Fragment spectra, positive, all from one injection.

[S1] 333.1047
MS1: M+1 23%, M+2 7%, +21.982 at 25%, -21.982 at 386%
INTENSE: 178.052
MODERATE: 108.041 [C4H7NNaO+]
FAINT: 108.049 133.024 [C3H5N2O4+] 152.028 204.056 249.083 [C10H14N2NaO4+ (loss of C4H4O2)] 288.098 315.114 333.109
Assignment: Likely Glutamyltyrosine, NC(CCC(=O)NC(Cc1ccc(O)cc1)C(=O)O)C(=O)O (C14H18N2O6, [M+Na]+). Another ion of the same compound would help confirm this. Estimated probability 0.83. RT 6.4 min.

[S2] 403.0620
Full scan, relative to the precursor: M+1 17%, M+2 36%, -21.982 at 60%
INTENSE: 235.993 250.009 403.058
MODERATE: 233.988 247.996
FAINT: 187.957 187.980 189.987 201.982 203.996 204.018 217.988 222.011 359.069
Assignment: Tentative formulas, best first: C11H17N4NaO9P+ (score 0.16, explains 96%). RT 6.4 min.

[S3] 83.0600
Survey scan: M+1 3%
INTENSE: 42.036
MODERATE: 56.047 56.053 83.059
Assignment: Ion formula C4H7N2+; adduct and structure open. Much of the strong signal is not assigned to this ion. RT 6.4 min.

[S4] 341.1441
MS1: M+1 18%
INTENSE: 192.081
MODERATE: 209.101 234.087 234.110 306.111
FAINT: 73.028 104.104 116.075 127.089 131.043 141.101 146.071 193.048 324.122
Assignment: Losses from the precursor: C5H8O4 to 209.101. Small ions: 73.028 C3H5O2+. RT 6.4 min.

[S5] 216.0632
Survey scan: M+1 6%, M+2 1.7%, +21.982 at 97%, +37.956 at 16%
INTENSE: 44.049 [C2H6N+]
FAINT: 42.034 62.058 98.981
Assignment: Likely glycerol-3-phosphoethanolamine, NCCOP(=O)(O)OCC(O)CO (C5H14NO6P, [M+H]+). Estimated probability 0.77. RT 6.5 min.
Candidates for C5H14NO6P [M+H]+, with the chance of each: glycerol-3-phosphoethanolamine, NCCOP(=O)(O)OCC(O)CO 0.77; not listed 0.23

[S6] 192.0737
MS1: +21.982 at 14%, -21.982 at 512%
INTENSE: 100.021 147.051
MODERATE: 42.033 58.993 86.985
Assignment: Ion formula C7H11N3NaO2+; adduct and structure open. Another ion of the same compound would help confirm this. Much of the strong signal is not assigned to this ion. RT 6.3 min.

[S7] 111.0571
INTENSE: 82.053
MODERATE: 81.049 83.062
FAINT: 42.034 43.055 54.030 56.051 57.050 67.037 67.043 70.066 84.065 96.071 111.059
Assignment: Losses from the precursor: CO to 83.062. Small ions: 83.062 C4H7N2+, 56.051 C3H6N+, 43.055 C3H7+, 42.034 C2H4N+. RT 6.5 min.

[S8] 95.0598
INTENSE: 68.050 [C4H6N+ (loss of HCN)] 95.059 [C5H7N2+ precursor]
MODERATE: 41.041
Assignment: Ion C5H7N2+, likely [M+H]+ of C5H6N2; structure open. A better scan would help confirm this. Estimated probability 0.85. RT 6.4 min.

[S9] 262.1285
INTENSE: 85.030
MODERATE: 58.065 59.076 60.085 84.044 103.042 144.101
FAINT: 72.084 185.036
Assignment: Ion formula C11H20NO6+; adduct and structure open. A better scan would help confirm this. Much of the strong signal is not assigned to this ion. RT 6.3 min.

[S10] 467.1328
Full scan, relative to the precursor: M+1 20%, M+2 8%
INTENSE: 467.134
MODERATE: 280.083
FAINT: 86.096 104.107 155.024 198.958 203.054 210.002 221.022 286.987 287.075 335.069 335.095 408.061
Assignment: Small ions: 104.107 C5H14NO+, 86.096 C5H12N+. Possible markers: 104.107 (choline). RT 6.3 min.

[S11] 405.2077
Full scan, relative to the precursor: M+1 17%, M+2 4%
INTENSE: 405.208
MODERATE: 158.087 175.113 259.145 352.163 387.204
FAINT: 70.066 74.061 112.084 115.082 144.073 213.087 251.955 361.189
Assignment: Small ions: 70.066 C4H8N+. Possible markers: 70.066 (proline immonium). RT 6.4 min.

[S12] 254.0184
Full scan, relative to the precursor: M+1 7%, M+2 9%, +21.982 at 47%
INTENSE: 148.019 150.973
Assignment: Ion formula C5H14KNO6P+; adduct and structure open. Another ion of the same compound would help confirm this. Much of the strong signal is not assigned to this ion. RT 6.4 min.

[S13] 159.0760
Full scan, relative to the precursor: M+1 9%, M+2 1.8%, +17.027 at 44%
INTENSE: 70.066 [C4H8N+ (loss of C2H3NO3)]
FAINT: 83.055
Assignment: Ion formula C6H11N2O3+; adduct and structure open. Another ion of the same compound would help confirm this. Estimated probability 0.98. RT 6.4 min.

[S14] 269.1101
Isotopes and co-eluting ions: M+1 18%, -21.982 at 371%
INTENSE: 74.005 140.071 [C7H10NO2+] 152.031 [C5H7NNaO3+] 224.091 [C9H15NNaO4+ (loss of CH3NO)]
MODERATE: 57.064 110.077 123.050 170.033
Assignment: Ion formula C10H18N2NaO5+; adduct and structure open. Likely class: Carboxylic acids and derivatives. Another ion of the same compound would help confirm this. Estimated probability 0.98. RT 6.4 min.

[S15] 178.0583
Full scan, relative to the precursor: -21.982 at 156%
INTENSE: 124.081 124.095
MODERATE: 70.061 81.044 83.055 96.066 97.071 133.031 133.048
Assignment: Tentative composition C6H9N3NaO2+. Another ion of the same compound would help confirm this. Much of the strong signal is not assigned to this ion. RT 6.3 min.

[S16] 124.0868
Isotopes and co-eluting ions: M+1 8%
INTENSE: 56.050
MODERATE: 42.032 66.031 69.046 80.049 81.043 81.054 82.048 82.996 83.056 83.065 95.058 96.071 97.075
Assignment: Ion formula C6H10N3+; adduct and structure open. A better scan would help confirm this. Much of the strong signal is not assigned to this ion. RT 6.4 min.

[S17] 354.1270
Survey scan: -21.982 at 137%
INTENSE: 104.107 [C5H14NO+] 295.049
MODERATE: 251.028 [C6H13NaO7P+]
FAINT: 60.082 [C3H10N+] 86.096 [C5H12N+] 171.057 294.130 294.147
Assignment: Ion C11H26NNaO8P+, likely [M+Na]+ of C11H26NO8P; structure open. Another ion of the same compound would help confirm this. Estimated probability 0.76. RT 6.4 min.

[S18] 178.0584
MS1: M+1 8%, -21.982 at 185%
INTENSE: 70.065 [C4H8N+] 133.039
Assignment: Likely histidine, NC(Cc1c[nH]cn1)C(=O)O (C6H9N3O2, [M+Na]+). Likely class: Carboxylic acids and derivatives. Another ion of the same compound would help confirm this. Estimated probability 0.87. RT 6.3 min.

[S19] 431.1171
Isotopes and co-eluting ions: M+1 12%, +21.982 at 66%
INTENSE: 198.051 [C5H13NO5P+] 216.061 [C5H15NO6P+]
MODERATE: 44.048 [C2H6N+] 62.059 [C2H8NO+]
FAINT: 171.997 173.014 173.025 370.007
Assignment: Tentative composition C10H29N2O12P2+. Likely class: Glycerophospholipids. Estimated probability 0.84. RT 6.4 min.

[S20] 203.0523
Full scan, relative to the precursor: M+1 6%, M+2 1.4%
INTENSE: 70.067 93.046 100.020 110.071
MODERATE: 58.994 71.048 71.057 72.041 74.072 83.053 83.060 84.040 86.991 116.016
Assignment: Small ions: 83.060 C4H7N2+. RT 6.4 min.

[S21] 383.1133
INTENSE: 203.052 [C6H12NaO6+]
FAINT: 104.108 184.009
Assignment: Tentative composition C12H24NaO12+. Another ion of the same compound would help confirm this. Estimated probability 0.76. RT 6.3 min.

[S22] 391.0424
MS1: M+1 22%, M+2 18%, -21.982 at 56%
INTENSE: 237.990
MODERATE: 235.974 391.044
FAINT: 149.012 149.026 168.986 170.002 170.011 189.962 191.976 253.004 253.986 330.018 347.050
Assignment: Likely inorganic or metal-containing ion. A better scan would help confirm this. Estimated probability 0.78. RT 6.4 min.

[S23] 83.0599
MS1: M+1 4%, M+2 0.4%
INTENSE: 42.035 [C2H4N+ (loss of C2H3N)]
MODERATE: 56.049 [C3H6N+ (loss of HCN)] 83.063
Assignment: Ion formula C4H7N2+; adduct and structure open. May be an in-source fragment. Estimated probability 0.99. RT 6.4 min.

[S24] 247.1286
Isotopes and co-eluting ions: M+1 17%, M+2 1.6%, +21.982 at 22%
INTENSE: 72.081 [C4H10N+] 84.043 [C4H6NO+]
FAINT: 55.055 [C4H7+] 56.048 100.076 118.084 124.087 130.049 [C5H8NO3+] 138.088 156.099 184.097 [C9H14NO3+ (loss of CH5NO2)]
Assignment: Tentatively gamma-glutamylvaline, CC(C)C(NC(=O)CCC(N)C(=O)O)C(=O)O (C10H18N2O5, [M+H]+). Likely class: Carboxylic acids and derivatives. Estimated probability 0.70. RT 6.3 min.
Candidates for C10H18N2O5 [M+H]+, with the chance of each: gamma-glutamylvaline, CC(C)C(NC(=O)CCC(N)C(=O)O)C(=O)O 0.70; 2-amino-5-[[(1S)-1-carboxybutyl]amino]-5-oxopentanoic acid, CCCC(NC(=O)CCC(N)C(=O)O)C(=O)O 0.04; not listed 0.26

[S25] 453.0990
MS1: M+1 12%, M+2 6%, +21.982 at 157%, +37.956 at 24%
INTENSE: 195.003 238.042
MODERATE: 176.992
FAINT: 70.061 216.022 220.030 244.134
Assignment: Tentative composition C10H28N2NaO12P2+. Estimated probability 0.77. RT 6.4 min.

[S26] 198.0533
INTENSE: 44.048 [C2H6N+] 81.034 [C5H5O+]
MODERATE: 96.070 110.071 124.086
FAINT: 68.048 69.033 [C4H5O+] 83.053 85.030 95.059 98.983 [H4O4P+ (loss of C5H9NO)] 153.055
Assignment: Tentatively glycerol-3-phosphoethanolamine, NCCOP(=O)(O)OCC(O)CO (C5H14NO6P, [M+H-H2O]+). Another ion of the same compound would help confirm this. Estimated probability 0.68. RT 6.4 min.

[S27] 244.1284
INTENSE: 70.065 [C4H8N+] 130.052
MODERATE: 84.044 [C4H6NO+] 203.052
FAINT: 60.055 86.095 101.067 115.084 124.997 [C4HN2O3+] 147.068 147.080 166.060 [C7H8N3O2+ (loss of C3H10O2)] 227.103 [C10H15N2O4+ (loss of NH3)]
Assignment: [M+H]+ of C10H17N3O4; probably Pro-Gln, NC(=O)CCC(NC(=O)C1CCCN1)C(=O)O or a near isomer. Likely class: Carboxylic acids and derivatives. Estimated probability 0.79. RT 6.3 min.
Candidates for C10H17N3O4 [M+H]+, with the chance of each: Pro-Gln, NC(=O)CCC(NC(=O)C1CCCN1)C(=O)O 0.79; not listed 0.21

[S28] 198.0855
INTENSE: 81.030
MODERATE: 69.033 [C4H5O+] 109.023
FAINT: 53.038 [C4H5+] 71.044 85.024 99.042 [C3H8NaO2+ (loss of C3H5N3O)] 101.023 [C4H5O3+ (loss of C2H8N3Na)] 109.036 [C3H6N2NaO+ (loss of C3H7NO2)] 138.053 [C5H9NNaO2+ (loss of CH4N2O)] 153.060
Assignment: Tentative composition C6H13N3NaO3+. Another ion of the same compound would help confirm this. Estimated probability 0.53. RT 6.3 min.

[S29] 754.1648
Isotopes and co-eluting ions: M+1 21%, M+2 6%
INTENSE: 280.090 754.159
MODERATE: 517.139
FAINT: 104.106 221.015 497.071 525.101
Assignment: Tentative formulas, best first: C35H32NO18+ (score 0.16, explains 81%). Small ions: 104.106 C5H14NO+. RT 6.4 min.

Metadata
Organism: Homo sapiens
Mass spectrometer: ABI Sciex 6600 TripleTOF
Strain: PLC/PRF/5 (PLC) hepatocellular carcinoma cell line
Genotype: wild type
Material: Cultured cells
Run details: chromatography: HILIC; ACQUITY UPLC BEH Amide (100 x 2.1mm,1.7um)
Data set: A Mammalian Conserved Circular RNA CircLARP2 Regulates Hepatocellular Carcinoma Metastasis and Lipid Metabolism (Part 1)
